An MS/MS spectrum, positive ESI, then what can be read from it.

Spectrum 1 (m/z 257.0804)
107.050 (9, C7H7O+), 123.044 (59, C7H7O2+), 129.004 (8), 129.015 (8), 129.036 (9), 129.066 (10), 129.099 (8), 129.124 (8), 135.044 (7, C8H7O2+), 143.023 (9), 163.038 (100, C9H7O3+ (C6H6O lost)), 190.966 (9), 190.982 (15), 191.001 (13), 191.023 (7), 192.799 (10), 192.857 (10), 192.881 (7), 192.905 (8), 192.936 (8), 240.122 (11)
Annotation: Tentatively Dihydrodaidzein, O=C1c2ccc(O)cc2OCC1c1ccc(O)cc1 (C15H12O4, [M+H]+). Estimated probability 0.57. It comes off at 5.9 min.
Ranked candidates for C15H12O4 [M+H]+: 0.57 Dihydrodaidzein, O=C1c2ccc(O)cc2OCC1c1ccc(O)cc1 | 0.43 none of these

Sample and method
Source: Homo sapiens
Instrument: LTQ Orbitrap
Study design: Postprandial urine metabolomics in a randomized, single-blinded, two-arm trial of bilberry (Vaccinium myrtillus) and blueberry (Vaccinium corymbosum) supplements. Urine was collected at baseline and several times after intake to follow metabolite kinetics. The data were used to test feature-based molecular networking with nutrition-specific spectral libraries.
Treatment: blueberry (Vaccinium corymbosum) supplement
Time: 0 min
Material: urine
Method: positive ionization, DDA, LTQ Orbitrap
Study: FBMN Bilberry Blueberry Intervention Human Trial Urine
Accession: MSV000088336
